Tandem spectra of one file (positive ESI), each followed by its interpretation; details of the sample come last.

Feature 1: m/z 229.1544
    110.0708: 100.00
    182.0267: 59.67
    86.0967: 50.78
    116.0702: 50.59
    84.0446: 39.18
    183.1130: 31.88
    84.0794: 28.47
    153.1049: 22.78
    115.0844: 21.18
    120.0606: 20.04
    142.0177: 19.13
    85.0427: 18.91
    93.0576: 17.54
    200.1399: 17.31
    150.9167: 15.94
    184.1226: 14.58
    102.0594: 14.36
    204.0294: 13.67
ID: Best ion formula, uncertain: C11H21N2O3+. This scan alone may not settle the call. Some main peaks are unassigned, so the spectrum may be mixed. RT 80 s.

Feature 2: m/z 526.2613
    110.0709: 100.00 "C5H8N3+"
    227.1132: 71.39
    209.1026: 24.18
    327.1194: 19.84 "C14H19N2O7+"
    86.0952: 19.64
    526.2606: 17.47 "C22H36N7O8+ precursor"
    230.1406: 15.80 "C12H16N5+"
    217.1151: 14.71
    155.0805: 13.62
    127.0858: 11.05 "C6H11N2O+"
    166.0589: 10.76
    362.1873: 9.28
    214.0892: 8.98
    341.2148: 8.89 "C11H29N6O6+"
    129.0661: 8.78 "C5H9N2O2+"
    245.1457: 8.69
    81.0330: 8.49 "C5H5O+"
    102.0553: 8.00 "C4H8NO2+"
ID: C22H36N7O8+; most likely C22H35N7O8 as [M+H]+. No structure assigned. Class: Polypeptides. This scan alone may not settle the call. RT 92 s.
Structure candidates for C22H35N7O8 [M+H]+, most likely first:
12% CCC(C)C(NC(=O)CNC(=O)C(N)CCC(=O)O)C(=O)NC(Cc1cnc[nH]1)C(=O)NC(C)C(=O)O (in silico)
7% CC(C)CC(NC(=O)CNC(=O)C(N)CCC(=O)O)C(=O)NC(Cc1cnc[nH]1)C(=O)NC(C)C(=O)O
81% other

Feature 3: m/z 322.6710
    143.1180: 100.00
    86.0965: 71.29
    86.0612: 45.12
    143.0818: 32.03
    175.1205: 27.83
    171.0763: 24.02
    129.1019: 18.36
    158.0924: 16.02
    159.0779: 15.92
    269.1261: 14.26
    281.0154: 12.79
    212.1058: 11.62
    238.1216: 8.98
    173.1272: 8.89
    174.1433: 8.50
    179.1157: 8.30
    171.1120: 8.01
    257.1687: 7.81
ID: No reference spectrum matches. No formula scored well. By mass alone: 86.0965 C5H12N+. RT 90 s.

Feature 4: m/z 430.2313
    171.0766: 100.00 "C7H11N2O3+"
    129.1035: 68.16
    152.0793: 46.63
    86.0960: 45.58 "C5H12N+"
    86.0605: 43.46 "C4H8NO+"
    143.0831: 40.09
    147.0781: 38.82 "C8H9N3+•"
    130.0515: 36.28 "C8H6N2+•"
    84.0449: 34.59 "C4H6NO+"
    172.0828: 31.64
    187.1083: 31.23 "C8H15N2O3+"
    145.0619: 29.74
    231.0921: 29.32 "C16H11N2+"
    215.1420: 28.69 "C15H19O+"
    260.1572: 25.10
    236.1070: 22.79 "C16H14NO+"
    268.1359: 20.89
    102.0559: 20.46 "C4H8NO2+"
ID: C18H32N5O7+; most likely C18H31N5O7 as [M+H]+. No structure assigned. This scan alone may not settle the call. RT 82 s.

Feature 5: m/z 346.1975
    116.0704: 100.00 "C5H10NO2+"
    201.1241: 81.10 "C9H17N2O3+"
    86.0960: 47.09 "C5H12N+"
    227.1027: 44.73 "C10H15N2O4+"
    181.0981: 37.40 "C9H13N2O2+"
    229.1198: 37.11 "C13H15N3O+•"
    102.0546: 35.60 "C4H8NO2+"
    185.1637: 29.96 "C10H21N2O+"
    209.0943: 27.54
    215.1381: 24.73 "C10H19N2O3+"
    129.1006: 14.61
    84.0440: 13.94 "C4H6NO+"
    84.0809: 11.58 "C5H10N+"
    188.1105: 10.91
    182.0967: 9.39 "C13H12N+"
    187.1099: 7.75
    143.1179: 6.91 "C7H15N2O+"
    183.1122: 6.74 "C9H15N2O2+"
ID: C15H28N3O6+; most likely C15H27N3O6 as [M+H]+. No structure assigned. RT 83 s.

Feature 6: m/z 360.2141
    86.0964: 100.00 "C5H12N+"
    185.1649: 58.59 "C10H21N2O+"
    129.1016: 29.22 "C6H13N2O+"
    183.1506: 26.46
    84.0816: 23.86 "C5H10N+"
    130.0517: 22.91 "C8H6N2+•"
    156.0791: 20.72
    86.0606: 20.17 "C4H8NO+"
    120.0795: 18.38
    247.1118: 18.38
    110.0714: 13.17 "C5H8N3+"
    189.0873: 12.48 "C7H13N2O4+"
    171.0828: 12.21
    358.2122: 12.21
    118.0869: 11.93 "C5H12NO2+"
    213.1597: 11.93 "C11H21N2O2+"
    112.0864: 11.38 "C5H10N3+"
    87.0537: 10.83
ID: C16H30N3O6+; most likely C16H29N3O6 as [M+H]+. No structure assigned. This scan alone may not settle the call. RT 93 s.
Structure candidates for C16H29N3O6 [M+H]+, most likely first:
20% Leu-Val-Glu, CC(C)CC(N)C(=O)NC(C(=O)NC(CCC(=O)O)C(=O)O)C(C)C
11% Leu-Asp-Leu, CC(C)CC(N)C(=O)NC(CC(=O)O)C(=O)NC(CC(C)C)C(=O)O
5% Ile-Val-Glu, CCC(C)C(N)C(=O)NC(C(=O)NC(CCC(=O)O)C(=O)O)C(C)C
4% Val-Ile-Glu, CCC(C)C(NC(=O)C(N)C(C)C)C(=O)NC(CCC(=O)O)C(=O)O
60% other

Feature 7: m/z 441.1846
    280.1182: 100.00 "C14H18NO5+"
    357.1445: 70.36 "C19H21N2O5+ loss of CH8O4"
    136.0762: 57.86 "C8H10NO+"
    216.1220: 49.71 "C10H18NO4+"
    405.1644: 49.49 "C20H25N2O7+ loss of 2 H2O"
    244.1279: 44.78
    155.0835: 32.96
    147.0762: 32.15 "C5H11N2O3+"
    84.0452: 25.15 "C4H6NO+"
    279.1342: 22.62 "C14H19N2O4+"
    182.0819: 22.28 "C9H12NO3+"
    359.1627: 21.92
    114.0530: 20.09
    150.0905: 20.09 "C9H12NO+"
    214.0883: 20.09
    178.0822: 18.60
    242.1055: 17.68 "C14H14N2O2+•"
    308.1111: 17.68 "C15H18NO6+"
ID: Best ion formula, uncertain: C20H29N2O9+. RT 90 s.
Structure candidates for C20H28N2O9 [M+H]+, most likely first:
8% O=C(CNC(Cc1ccc(O)cc1)C(=O)N1CCCC1C(=O)O)C(O)C(O)C(O)CO (in silico)
5% O=C(O)C1CCCN1C(=O)C(Cc1ccc(O)cc1)NCC1(O)OC(CO)C(O)C1O (in silico)
87% other

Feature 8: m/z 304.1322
    127.0868: 100.00 "C6H11N2O+"
    86.0961: 82.13 "C5H12N+"
    155.0810: 38.01 "C7H11N2O2+"
    129.1009: 35.99
    136.0625: 34.86 "C7H8N2O+•"
    247.1096: 33.72 "C10H19N2O3S+ loss of C2H3NO"
    187.1442: 32.32 "C9H19N2O2+"
    152.0571: 32.06 "C7H8N2O2+•"
    84.0804: 30.18 "C5H10N+"
    110.0702: 29.91
    227.1134: 28.27
    155.0451: 26.25 "C6H7N2O3+"
    101.0720: 25.10
    86.0609: 22.69 "C4H8NO+"
    183.1136: 21.80 "C9H15N2O2+"
    127.0510: 20.02 "C5H7N2O2+"
    143.1171: 19.26 "C7H15N2O+"
    150.0569: 18.63
ID: Best ion formula, uncertain: C12H22N3O4S+. This scan alone may not settle the call. RT 76 s.
Structure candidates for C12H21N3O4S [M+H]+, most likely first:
12% Gly-Pro-Met, CSCCC(NC(=O)C1CCCN1C(=O)CN)C(=O)O
88% other

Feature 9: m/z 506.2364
    216.1224: 100.00 "C10H18NO4+"
    279.1358: 92.82
    307.1310: 74.61
    246.0969: 28.37 "C10H16NO6+"
    225.1224: 28.03 "C11H17N2O3+"
    234.1327: 27.93 "C10H20NO5+"
    422.1947: 27.37
    281.1496: 24.83 "C14H21N2O4+"
    247.1061: 20.97
    309.1419: 18.87
    371.1527: 18.87
    116.0724: 18.54
    129.1032: 18.54 "C6H13N2O+"
    84.0816: 18.21 "C5H10N+"
    243.1334: 17.55 "C11H19N2O4+"
    150.0904: 16.88 "C9H12NO+"
    180.0986: 16.77 "C5H14N3O4+"
    387.2367: 16.66 "C20H35O7+"
ID: C21H36N3O11+; most likely C21H35N3O11 as [M+H]+. No structure assigned. RT 87 s.
Structure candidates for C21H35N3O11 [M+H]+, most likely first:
13% CC(C)C(NCC(=O)C(O)C(O)C(O)CO)C(=O)NC(CCC(=O)O)C(=O)N1CCCC1C(=O)O (in silico)
87% other

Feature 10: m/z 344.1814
    181.0984: 100.00
    116.0702: 60.55 "C5H10NO2+"
    209.0909: 46.48 "C10H13N2O3+"
    215.1385: 46.39 "C10H19N2O3+"
    129.1029: 40.45 "C6H13N2O+"
    201.1246: 39.97
    110.0711: 32.84 "C5H8N3+"
    84.0435: 30.71 "C4H6NO+"
    86.0958: 28.37 "C5H12N+"
    84.0806: 25.24 "C5H10N+"
    227.1037: 25.15 "C10H15N2O4+"
    155.0797: 20.08
    182.1014: 19.01
    102.0534: 18.52
    131.0035: 15.60
    244.1664: 15.11 "C11H22N3O3+"
    130.0849: 12.67
    143.1159: 11.21
ID: The ion is C15H26N3O6+. RT 74 s.

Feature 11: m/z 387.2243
    187.1073: 100.00 "C8H15N2O3+"
    173.1291: 53.61 "C8H17N2O2+"
    86.0966: 31.42 "C5H12N+"
    129.1014: 30.81 "C6H13N2O+"
    102.0536: 26.42
    197.1293: 23.72 "C10H17N2O2+"
    215.1389: 22.85 "C10H19N2O3+"
    130.0494: 18.53 "C5H8NO3+"
    148.0605: 14.64 "C5H10NO4+"
    110.0704: 13.94 "C5H8N3+"
    116.0701: 11.77 "C5H10NO2+"
    141.0645: 10.57
    188.1113: 9.78
    101.0715: 9.35 "C4H9N2O+"
    115.0856: 8.57 "C5H11N2O+"
    183.1117: 8.57 "C9H15N2O2+"
    261.1410: 8.57
    113.0714: 8.31 "C5H9N2O+"
ID: Best ion formula, uncertain: C17H31N4O6+. RT 80 s.

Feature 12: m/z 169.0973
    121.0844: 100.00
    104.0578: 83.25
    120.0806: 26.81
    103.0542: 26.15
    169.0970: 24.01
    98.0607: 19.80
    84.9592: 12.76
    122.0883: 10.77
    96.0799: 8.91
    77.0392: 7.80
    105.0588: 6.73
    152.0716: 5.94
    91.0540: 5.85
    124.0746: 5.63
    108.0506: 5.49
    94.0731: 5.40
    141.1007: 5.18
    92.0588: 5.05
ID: Best ion formula, uncertain: C8H13N2O2+. RT 74 s.

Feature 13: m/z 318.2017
    86.0963: 100.00 "C5H12N+"
    173.1288: 19.79 "C8H17N2O2+"
    143.1189: 11.35
    215.1383: 10.11 "C10H19N2O3+"
    185.1675: 9.20
    84.0822: 8.47
    110.0714: 8.29 "C5H8N3+"
    116.0689: 6.35
    129.1018: 6.25 "C6H13N2O+"
    187.0733: 5.84
    195.0882: 5.41
    201.1250: 5.11
    128.1058: 4.94
    219.1369: 4.74
    158.0880: 4.60
    127.0862: 4.47 "C6H11N2O+"
    84.0449: 3.76
    170.0450: 3.73
ID: C14H28N3O5+; most likely C14H27N3O5 as [M+H]+. No structure assigned. RT 78 s.
Structure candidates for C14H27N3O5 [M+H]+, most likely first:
7% Val-Leu-Ser, CC(C)CC(NC(=O)C(N)C(C)C)C(=O)NC(CO)C(=O)O
4% Leu-Ser-Val, CC(C)CC(N)C(=O)NC(CO)C(=O)NC(C(=O)O)C(C)C
4% Ser-Leu-Val, CC(C)CC(NC(=O)C(N)CO)C(=O)NC(C(=O)O)C(C)C
3% Val-Ile-Ser, CCC(C)C(NC(=O)C(N)C(C)C)C(=O)NC(CO)C(=O)O
82% other

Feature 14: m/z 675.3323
    675.3282: 100.00 "C27H47N8O12+ precursor"
    241.1291: 17.60
    658.3011: 13.10 "C27H44N7O12+ loss of NH3"
    546.2836: 9.22
    157.1091: 5.77 "C6H13N4O+"
    112.0871: 5.46 "C5H10N3+"
    269.1239: 5.17
    659.3122: 5.14 "C27H45N7O12+•"
    227.1073: 4.79 "C15H15O2+"
    528.2707: 4.72
    140.0804: 4.47
    660.3138: 3.45
    242.1312: 3.20
    129.1100: 3.17
    547.2875: 3.13
    529.2767: 3.06
    265.0514: 2.92
    530.2587: 2.71
ID: C27H47N8O12+; most likely C27H46N8O12 as [M+H]+. No structure assigned. This scan alone may not settle the call. RT 85 s.
Structure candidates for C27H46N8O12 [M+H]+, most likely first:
12% CC(C)CC(NC(=O)C(CCC(=O)O)NC(=O)C(N)CCCN=C(N)N)C(=O)NC(CCC(=O)O)C(=O)NC(CCC(=O)O)C(=O)O
3% CCC(C)C(NC(=O)C(CCC(=O)O)NC(=O)C(N)CCCNC(=N)N)C(=O)NC(CCC(=O)O)C(=O)NC(CCC(=O)O)C(=O)O (in silico)
85% other

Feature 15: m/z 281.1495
    136.0757: 100.00 "C8H10NO+"
    182.0824: 47.07
    146.0602: 30.05 "C9H8NO+"
    129.1016: 29.22 "C6H13N2O+"
    165.0527: 23.35
    86.0924: 17.60
    107.0502: 17.13
    191.0817: 14.97 "C10H11N2O2+ loss of C4H10O2"
    84.0799: 12.34 "C5H10N+"
    163.0878: 11.14
    141.1039: 10.66
    185.1015: 10.30
    154.0848: 9.94
    264.1532: 9.58
    219.0792: 9.10
    120.0823: 8.86
    261.0889: 8.86
    88.0776: 8.74
ID: Best ion formula, uncertain: C14H21N2O4+. RT 84 s.
Structure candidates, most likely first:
5% CCCC(N)C(=O)NC(Cc1ccc(O)cc1)C(=O)O as [M+H]+
4% CNCCCC(=O)NC(Cc1ccc(O)cc1)C(=O)O as [M+H]+
4% CCC=CC(=O)NC(Cc1ccc(O)cc1)C(=O)O as [M+NH4]+
4% 3-(4-hydroxyphenyl)-2-(pent-4-enoylamino)propanoic acid, C=CCCC(=O)NC(Cc1ccc(O)cc1)C(=O)O as [M+NH4]+
83% other

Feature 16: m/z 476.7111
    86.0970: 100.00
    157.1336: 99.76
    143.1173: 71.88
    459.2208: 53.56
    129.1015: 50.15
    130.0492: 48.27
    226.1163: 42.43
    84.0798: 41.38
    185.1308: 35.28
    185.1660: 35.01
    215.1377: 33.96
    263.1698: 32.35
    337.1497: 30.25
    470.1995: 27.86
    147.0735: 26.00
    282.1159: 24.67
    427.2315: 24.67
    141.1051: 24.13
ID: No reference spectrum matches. No formula scored well. By mass alone: 130.0492 C5H8NO3+, 86.0970 C5H12N+, 84.0798 C5H10N+. RT 82 s.

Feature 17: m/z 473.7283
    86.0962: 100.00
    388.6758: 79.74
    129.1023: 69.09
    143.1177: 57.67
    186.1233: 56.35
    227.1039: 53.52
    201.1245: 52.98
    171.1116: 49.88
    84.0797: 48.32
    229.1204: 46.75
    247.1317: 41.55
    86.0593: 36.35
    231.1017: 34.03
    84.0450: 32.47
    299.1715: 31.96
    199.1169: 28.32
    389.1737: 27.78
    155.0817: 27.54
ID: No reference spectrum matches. No formula scored well. By mass alone: 129.1023 C6H13N2O+, 86.0962 C5H12N+, 86.0593 C4H8NO+, 84.0450 C4H6NO+. RT 86 s.

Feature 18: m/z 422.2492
    84.0805: 100.00 "C5H10N+"
    241.1548: 68.46 "C12H21N2O3+"
    195.1504: 66.99
    221.1289: 43.41 "C12H17N2O2+"
    129.1038: 35.45
    82.0650: 35.30 "C5H8N+"
    260.1965: 32.47 "C12H26N3O3+"
    242.1563: 32.35
    212.1332: 28.83
    243.1661: 24.93
    210.1116: 24.39 "C11H16NO3+"
    338.2112: 23.18
    86.0966: 20.62 "C5H12N+"
    369.2036: 19.81 "C18H29N2O6+ loss of 2 H2O + NH3"
    269.1559: 19.27
    127.0921: 18.74
    127.0398: 18.60 "C6H7O3+"
    84.0458: 18.32
ID: C18H36N3O8+; most likely C18H35N3O8 as [M+H]+. No structure assigned. This scan alone may not settle the call. RT 79 s.

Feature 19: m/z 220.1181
    120.0812: 100.00 "C8H10N+"
    86.0961: 38.84 "C5H12N+"
    110.0711: 38.09
    103.0542: 28.69 "C8H7+"
    124.0774: 19.20
    158.0594: 17.55
    184.0968: 16.66 "C9H14NO3+ loss of 2 H2O"
    90.0537: 15.23
    156.0763: 14.01
    132.0441: 13.68 "C8H6NO+ loss of CH12O4"
    105.0666: 12.70
    132.0975: 12.70
    91.0544: 11.04 "C7H7+"
    130.0694: 8.06
    87.0958: 7.40
    204.0783: 7.40
    198.1118: 7.29
    136.0842: 6.40
ID: Likely pantothenic acid, CC(C)(CO)C(O)C(=O)NCCC(=O)O (C9H17NO5, [M+H]+). This scan alone may not settle the call. RT 85 s.
Structure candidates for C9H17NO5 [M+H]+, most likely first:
83% pantothenic acid, CC(C)(CO)C(O)C(=O)NCCC(=O)O
17% other

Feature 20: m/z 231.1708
    85.0284: 100.00 "C4H5O2+"
    86.0958: 47.07 "C5H12N+"
    84.0820: 17.40
    85.0855: 5.63
    81.0424: 5.38
    110.0698: 5.19
    105.0694: 5.12 "C8H9+"
    124.0760: 4.87 "C7H10NO+"
    129.1017: 4.49 "C6H13N2O+"
    104.0567: 4.30
    107.0478: 4.24
    120.0768: 4.11
    87.0974: 3.48
    114.0402: 3.35
    102.0490: 3.29
    147.0926: 3.23
    147.1158: 3.16
    86.0319: 3.10
ID: C11H23N2O3+; most likely C11H22N2O3 as [M+H]+. No structure assigned. RT 93 s.

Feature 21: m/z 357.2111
    189.0847: 100.00
    129.1023: 99.51 "C6H13N2O+"
    86.0957: 73.05 "C5H12N+"
    84.0802: 60.25 "C5H10N+"
    147.0768: 58.94 "C5H11N2O3+"
    86.0598: 56.30 "C4H8NO+"
    183.1482: 40.72 "C10H19N2O+"
    84.0435: 30.37 "C4H6NO+"
    240.1366: 28.56
    244.1329: 26.44 "C15H18NO2+"
    141.1014: 24.96 "C7H13N2O+"
    195.1145: 23.65
    190.0915: 18.71
    187.1085: 14.61 "C8H15N2O3+"
    115.0859: 14.28 "C5H11N2O+"
    145.0580: 14.28
    258.1508: 14.12
    143.1167: 13.95
ID: Best ion formula, uncertain: C16H29N4O5+. This scan alone may not settle the call. RT 91 s.
Structure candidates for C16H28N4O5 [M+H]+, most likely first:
17% Ile-Pro-Gln, CCC(C)C(N)C(=O)N1CCCC1C(=O)NC(CCC(N)=O)C(=O)O
9% Leu-Pro-Gln, CC(C)CC(N)C(=O)N1CCCC1C(=O)NC(CCC(N)=O)C(=O)O
74% other

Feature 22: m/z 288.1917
    86.0961: 100.00 "C5H12N+"
    84.0802: 25.49 "C5H10N+"
    175.1101: 23.11 "C10H13N3+•"
    129.1013: 13.44 "C6H13N2O+"
    143.1155: 12.93
    181.0948: 7.68
    159.0835: 7.49
    185.1630: 7.43
    153.1044: 7.10
    87.0988: 5.95
    173.1274: 5.95 "C8H17N2O2+"
    110.0708: 5.83 "C5H8N3+"
    235.1262: 5.76
    102.0532: 5.12
    168.0980: 5.12 "C4H14N3O4+"
    100.0391: 4.93 "C4H6NO2+"
    123.0513: 4.67
    169.1295: 4.67
ID: C13H26N3O4+; most likely C13H25N3O4 as [M+H]+. No structure assigned. Class: Carboxylic acids and derivatives. RT 76 s.
Structure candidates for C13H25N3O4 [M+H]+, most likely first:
8% Gly-Ile-Val, CCC(C)C(NC(=O)CN)C(=O)NC(C(=O)O)C(C)C
6% Ile-Gly-Val, CCC(C)C(N)C(=O)NCC(=O)NC(C(=O)O)C(C)C
5% Ile-Val-Gly, CCC(C)C(N)C(=O)NC(C(=O)NCC(=O)O)C(C)C
5% Leu-Gly-Val, CC(C)CC(N)C(=O)NCC(=O)NC(C(=O)O)C(C)C
4% CC(C)CC(N)C(=O)NC(C)C(=O)NC(C)(C)C(=O)O (in silico)
72% other

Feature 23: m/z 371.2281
    197.1272: 100.00
    84.0803: 99.41 "C5H10N+"
    129.0647: 61.38
    84.0438: 45.26 "C4H6NO+"
    129.1026: 45.26 "C6H13N2O+"
    127.0842: 38.26
    147.1110: 37.89
    110.0715: 32.76 "C5H8N3+"
    371.2333: 32.20
    86.0962: 31.81 "C5H12N+"
    173.0938: 22.73 "C10H11N3+•"
    211.1180: 17.24 "C9H15N4O2+"
    143.0779: 15.91
    145.0610: 15.53 "C5H9N2O3+"
    171.1120: 14.59 "C8H15N2O2+"
    210.1265: 14.01 "C15H16N+"
    171.0749: 13.83
    201.1234: 13.45 "C9H17N2O3+"
ID: The ion is C17H31N4O5+. This scan alone may not settle the call. RT 94 s.

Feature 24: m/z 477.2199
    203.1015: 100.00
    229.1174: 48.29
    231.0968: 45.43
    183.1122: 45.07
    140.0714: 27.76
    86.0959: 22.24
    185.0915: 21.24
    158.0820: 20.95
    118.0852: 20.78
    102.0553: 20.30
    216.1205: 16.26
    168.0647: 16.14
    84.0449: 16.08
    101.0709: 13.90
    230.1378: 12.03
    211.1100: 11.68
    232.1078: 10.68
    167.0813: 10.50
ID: Probably not a sample metabolite as such: magnesium adduct ion, MgC15H39N3O10S+. RT 90 s.

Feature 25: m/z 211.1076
    211.1080: 100.00 "C10H15N2O3+ precursor"
    114.0545: 57.18 "C5H8NO2+ loss of C5H7NO"
    98.0603: 52.10 "C5H8NO+"
    86.0606: 32.54 "C4H8NO+"
    84.0801: 14.42 "C5H10N+"
    120.0787: 11.78
    110.0691: 8.79
    93.0446: 7.89 "C5H5N2+"
    114.0904: 7.78 "C6H12NO+ loss of C4H3NO2"
    86.0966: 5.86 "C5H12N+"
    116.0683: 5.44
    120.0439: 5.32 "C7H6NO+ loss of C3H9NO2"
    126.0579: 4.72
    202.0762: 4.07
    130.0874: 3.95
    154.0768: 3.83
    167.1201: 3.83
    125.9863: 3.41
ID: [M+H]+ of C10H14N2O3; a weak lead is Cyclic-Pro-hyp, O=C1C2CC(O)CN2C(=O)C2CCCN12 or something close to it. Class: Carboxylic acids and derivatives. RT 74 s.
Structure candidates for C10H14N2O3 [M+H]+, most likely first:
60% Cyclic-Pro-hyp, O=C1C2CC(O)CN2C(=O)C2CCCN12
40% other

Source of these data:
Source: Lactobacillus gasseri
Acquired on: maXis
Time: 72 h anaerobic incubation
Extract: methanol
Method: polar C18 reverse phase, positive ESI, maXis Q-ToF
Strain: Lactobacillus gasseri EX336960VC13
Material: bacterial culture
Medium: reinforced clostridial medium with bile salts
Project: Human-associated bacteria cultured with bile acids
